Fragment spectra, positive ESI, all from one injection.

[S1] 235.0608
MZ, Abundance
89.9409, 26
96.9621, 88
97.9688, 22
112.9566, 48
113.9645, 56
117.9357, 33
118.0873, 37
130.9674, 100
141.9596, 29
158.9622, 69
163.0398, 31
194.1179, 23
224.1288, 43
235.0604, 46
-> The ion is C12H11O5+. A better scan would help confirm this. Some main peaks are unassigned, so the spectrum may be mixed.

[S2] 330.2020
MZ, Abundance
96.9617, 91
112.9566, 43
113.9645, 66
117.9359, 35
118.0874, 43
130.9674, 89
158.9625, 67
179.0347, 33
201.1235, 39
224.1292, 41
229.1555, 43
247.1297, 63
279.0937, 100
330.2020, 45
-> Best ion formula, uncertain: C15H28N3O5+. A better scan would help confirm this. Some main peaks are unassigned, so the spectrum may be mixed.

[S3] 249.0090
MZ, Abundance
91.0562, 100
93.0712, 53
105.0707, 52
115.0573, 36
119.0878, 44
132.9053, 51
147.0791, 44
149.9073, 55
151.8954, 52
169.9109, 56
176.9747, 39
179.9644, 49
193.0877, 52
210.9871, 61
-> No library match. Formula: undetermined. Small ions: 93.0712 C7H9+.

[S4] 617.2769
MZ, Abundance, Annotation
96.9617, 61, 
113.9644, 49, 
120.0816, 48, C8H10N+
130.9673, 68, 
158.9629, 47, 
163.0396, 80, C9H7O3+
166.0869, 61, C9H12NO2+
223.1086, 97, C11H15N2O3+
224.1268, 55, 
229.1556, 100, C11H21N2O3+
279.0935, 63, 
371.0608, 47, 
465.1036, 52, 
617.2763, 88, C25H41N6O12+ precursor
-> Ion C25H41N6O12+, likely [M+H]+ of C25H40N6O12; structure open. Class: Polypeptides. A better scan would help confirm this. Estimated probability 0.91.
Candidates for C25H40N6O12 [M+H]+, with the chance of each: CC(=O)N1CCCC1C(=O)NC(CCC(N)=O)C(=O)NC(C(=O)NC(CCC(=O)O)C(=O)NC(C(=O)O)C(C)O)C(C)O (in silico) (0.17); other (0.83)

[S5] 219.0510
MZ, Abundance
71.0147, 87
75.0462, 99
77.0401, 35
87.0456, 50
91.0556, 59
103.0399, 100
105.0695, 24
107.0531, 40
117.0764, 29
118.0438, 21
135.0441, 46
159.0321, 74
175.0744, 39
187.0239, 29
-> Best ion formula, uncertain: C8H11O7+. This spectrum alone may not be enough to confirm it. Some main peaks are unassigned, so the spectrum may be mixed.

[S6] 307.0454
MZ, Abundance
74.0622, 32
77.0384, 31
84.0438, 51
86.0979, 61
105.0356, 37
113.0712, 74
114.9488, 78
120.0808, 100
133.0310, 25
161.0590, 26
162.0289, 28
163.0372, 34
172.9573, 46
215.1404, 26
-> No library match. Formula: undetermined. Small ions: 113.0712 C5H9N2O+, 86.0979 C5H12N+. Possible markers: 86.0979 (leucine or isoleucine immonium).

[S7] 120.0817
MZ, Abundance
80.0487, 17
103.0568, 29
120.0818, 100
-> The ion is C8H10N+. Possibly formed in the source.

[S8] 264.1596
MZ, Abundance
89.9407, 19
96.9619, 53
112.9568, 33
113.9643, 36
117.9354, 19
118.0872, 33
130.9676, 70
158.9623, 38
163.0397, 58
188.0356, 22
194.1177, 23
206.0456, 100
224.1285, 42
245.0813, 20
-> Ion C15H22NO3+, likely [M+H]+ of C15H21NO3; structure open. Some main peaks are unassigned, so the spectrum may be mixed.

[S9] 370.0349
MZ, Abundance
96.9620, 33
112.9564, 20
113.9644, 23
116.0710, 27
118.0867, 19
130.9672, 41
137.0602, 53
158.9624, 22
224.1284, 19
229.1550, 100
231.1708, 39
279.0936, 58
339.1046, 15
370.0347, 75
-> Reads as inorganic or metal-containing ion. A better scan would help confirm this. Estimated probability 0.78.

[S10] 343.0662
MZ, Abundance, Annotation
123.0450, 100, C7H7O2+
124.0480, 9, 
-> Ion C14H15O10+, likely [M+H]+ of C14H14O10; structure open. Estimated probability 0.85.

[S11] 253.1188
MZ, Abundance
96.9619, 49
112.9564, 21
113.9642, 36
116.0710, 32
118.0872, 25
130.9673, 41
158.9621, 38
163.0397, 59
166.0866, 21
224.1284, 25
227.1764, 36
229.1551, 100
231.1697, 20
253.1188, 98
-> The ion is C12H17N2O4+. A better scan would help confirm this. Some main peaks are unassigned, so the spectrum may be mixed.

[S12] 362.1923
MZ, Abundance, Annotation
96.9618, 22, 
118.0872, 20, C5H12NO2+
130.9669, 24, 
163.0400, 100, C9H7O3+
179.0347, 60, C9H7O4+
224.1285, 25, C12H18NO3+
229.1553, 29, C11H21N2O3+
237.1245, 32, C12H17N2O3+
266.1390, 23, C14H20NO4+ (CH8N2O3 lost)
267.1358, 36, C13H19N2O4+ (C2H9NO3 lost)
279.0942, 34, 
303.0505, 48, 
343.0663, 43, 
353.0503, 52, 
-> Tentatively Thr-Glu-Ile, CCC(C)C(NC(=O)C(CCC(=O)O)NC(=O)C(N)C(C)O)C(=O)O or a related isomer (C15H27N3O7, [M+H]+). Class: Polypeptides. A better scan would help confirm this. Estimated probability 0.51.
Candidates for C15H27N3O7 [M+H]+, with the chance of each: Thr-Glu-Leu, CC(C)CC(NC(=O)C(CCC(=O)O)NC(=O)C(N)C(C)O)C(=O)O (0.23); Thr-Glu-Ile, CCC(C)C(NC(=O)C(CCC(=O)O)NC(=O)C(N)C(C)O)C(=O)O (0.09); other (0.68)

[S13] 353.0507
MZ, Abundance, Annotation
77.0397, 38, C6H5+
89.0394, 17, C7H5+
95.0503, 15, C6H7O+
105.0342, 55, C7H5O+
117.0339, 16, C8H5O+
123.0446, 98, C7H7O2+
133.0292, 100, C8H5O2+
134.0360, 24, C8H6O2+•
135.0448, 25, C8H7O2+
145.0298, 11, C9H5O2+
151.0394, 25, C8H7O3+
161.0239, 62, C9H5O3+
163.0389, 46, C9H7O3+
179.0343, 50, C9H7O4+
-> Ion C15H13O10+, likely [M+H]+ of C15H12O10; structure open. Estimated probability 0.82.

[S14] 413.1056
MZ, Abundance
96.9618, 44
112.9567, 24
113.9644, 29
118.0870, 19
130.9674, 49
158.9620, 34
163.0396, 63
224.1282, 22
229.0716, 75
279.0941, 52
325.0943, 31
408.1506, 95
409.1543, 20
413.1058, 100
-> Best ion formula, uncertain: C16H22NaO11+. Another ion of the same compound would help confirm this. Some main peaks are unassigned, so the spectrum may be mixed.

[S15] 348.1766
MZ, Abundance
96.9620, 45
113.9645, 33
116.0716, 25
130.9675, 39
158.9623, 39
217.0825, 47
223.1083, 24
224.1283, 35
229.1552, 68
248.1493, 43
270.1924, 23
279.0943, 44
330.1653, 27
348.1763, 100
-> The ion is C14H26N3O7+. A better scan would help confirm this.

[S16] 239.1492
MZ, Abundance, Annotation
75.0286, 6, 
77.0404, 7, 
79.0586, 5, 
89.0603, 100, C4H9O2+
121.0310, 6, 
126.0477, 5, 
133.0876, 31, C6H13O3+
135.0443, 5, 
146.0944, 6, 
201.9597, 5, 
-> Tentatively pentaethylene glycol, OCCOCCOCCOCCOCCO or a related isomer (C10H22O6, [M+H]+). Class: Organooxygen compounds. Estimated probability 0.60.
Candidates for C10H22O6 [M+H]+, with the chance of each: pentaethylene glycol, OCCOCCOCCOCCOCCO (0.43); other (0.57)

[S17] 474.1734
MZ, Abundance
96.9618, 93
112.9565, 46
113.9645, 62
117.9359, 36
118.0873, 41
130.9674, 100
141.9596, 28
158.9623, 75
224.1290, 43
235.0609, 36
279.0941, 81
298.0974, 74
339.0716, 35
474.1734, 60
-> The ion is C20H24N7O7+. A better scan would help confirm this. Some main peaks are unassigned, so the spectrum may be mixed.

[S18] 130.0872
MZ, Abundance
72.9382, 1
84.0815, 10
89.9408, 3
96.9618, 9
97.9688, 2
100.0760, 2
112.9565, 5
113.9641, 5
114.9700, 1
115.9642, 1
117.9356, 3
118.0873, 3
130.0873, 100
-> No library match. Formula: undetermined. Mass differences fit CH2O to 100.0760, CH2O2 to 84.0815. Small ions: 84.0815 C5H10N+. Possible markers: 84.0815 (lysine or pipecolate immonium).

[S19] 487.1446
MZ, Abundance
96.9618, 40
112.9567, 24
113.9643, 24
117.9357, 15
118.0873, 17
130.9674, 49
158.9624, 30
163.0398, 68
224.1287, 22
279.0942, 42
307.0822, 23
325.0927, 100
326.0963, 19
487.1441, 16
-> The ion is C21H27O13+. A better scan would help confirm this. Some main peaks are unassigned, so the spectrum may be mixed.

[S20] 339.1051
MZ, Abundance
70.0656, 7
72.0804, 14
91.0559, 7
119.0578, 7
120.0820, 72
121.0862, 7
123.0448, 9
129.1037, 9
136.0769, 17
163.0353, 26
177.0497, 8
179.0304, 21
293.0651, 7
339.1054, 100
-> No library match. Formula: undetermined. Small ions: 129.1037 C6H13N2O+, 120.0820 C8H10N+, 91.0559 C7H7+, 72.0804 C4H10N+, 70.0656 C4H8N+. Possible markers: 120.0820 (phenylalanine immonium).

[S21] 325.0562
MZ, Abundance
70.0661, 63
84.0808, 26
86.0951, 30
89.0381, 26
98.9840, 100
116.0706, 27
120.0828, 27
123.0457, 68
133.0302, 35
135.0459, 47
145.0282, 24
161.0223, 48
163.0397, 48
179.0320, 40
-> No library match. Formula: undetermined. Small ions: 123.0457 C7H7O2+, 116.0706 C5H10NO2+, 84.0808 C5H10N+, 70.0661 C4H8N+. Possible markers: 84.0808 (lysine or pipecolate immonium), 70.0661 (proline immonium).

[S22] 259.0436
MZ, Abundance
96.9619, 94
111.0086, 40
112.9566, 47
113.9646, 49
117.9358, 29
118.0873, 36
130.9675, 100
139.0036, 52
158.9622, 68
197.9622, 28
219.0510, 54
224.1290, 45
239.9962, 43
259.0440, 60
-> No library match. Formula: undetermined.

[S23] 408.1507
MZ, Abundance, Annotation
96.9618, 38, 
112.9567, 24, 
113.9644, 25, 
118.0871, 19, 
130.9676, 45, 
158.9624, 29, 
163.0395, 100, C9H7O3+
194.1175, 15, C11H16NO2+
224.1282, 23, C12H18NO3+
229.0718, 72, C10H13O6+
279.0939, 56, 
281.1388, 20, C15H21O5+
325.0954, 29, C15H17O8+ (CH9NO3 lost)
408.1509, 93, C16H26NO11+ precursor
-> Best ion formula, uncertain: C16H26NO11+. A better scan would help confirm this. Estimated probability 0.83.

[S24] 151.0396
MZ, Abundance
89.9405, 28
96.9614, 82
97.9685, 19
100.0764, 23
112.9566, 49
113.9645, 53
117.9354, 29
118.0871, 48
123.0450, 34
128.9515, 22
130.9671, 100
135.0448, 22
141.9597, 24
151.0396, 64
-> Ion C8H7O3+, likely [M+H]+ of C8H6O3; structure open. Some main peaks are unassigned, so the spectrum may be mixed.

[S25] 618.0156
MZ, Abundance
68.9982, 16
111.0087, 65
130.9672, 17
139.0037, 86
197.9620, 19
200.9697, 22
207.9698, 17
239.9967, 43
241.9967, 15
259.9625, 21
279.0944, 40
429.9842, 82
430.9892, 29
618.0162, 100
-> Reads as inorganic or metal-containing ion. A better scan would help confirm this. Estimated probability 0.78.

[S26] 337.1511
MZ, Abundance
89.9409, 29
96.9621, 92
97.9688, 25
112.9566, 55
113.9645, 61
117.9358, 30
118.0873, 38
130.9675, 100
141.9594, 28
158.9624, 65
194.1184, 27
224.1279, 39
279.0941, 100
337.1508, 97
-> Reads as iron adduct ion (FeC14H33O3S+). Estimated probability 0.62.

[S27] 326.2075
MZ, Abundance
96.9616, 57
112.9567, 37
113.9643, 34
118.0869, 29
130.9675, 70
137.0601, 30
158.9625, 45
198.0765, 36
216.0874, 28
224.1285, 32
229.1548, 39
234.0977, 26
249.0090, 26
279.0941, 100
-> Best ion formula, uncertain: C16H28N3O4+. This spectrum alone may not be enough to confirm it. Some main peaks are unassigned, so the spectrum may be mixed.

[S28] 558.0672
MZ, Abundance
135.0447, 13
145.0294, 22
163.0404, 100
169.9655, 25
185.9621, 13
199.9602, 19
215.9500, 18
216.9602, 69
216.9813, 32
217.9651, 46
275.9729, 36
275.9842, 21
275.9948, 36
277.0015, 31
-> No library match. Formula: undetermined.

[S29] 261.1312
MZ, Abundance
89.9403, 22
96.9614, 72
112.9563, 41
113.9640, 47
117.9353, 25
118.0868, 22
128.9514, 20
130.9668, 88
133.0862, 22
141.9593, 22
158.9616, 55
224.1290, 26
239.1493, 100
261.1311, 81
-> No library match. Formula: undetermined. Small ions: 118.0868 C5H12NO2+.
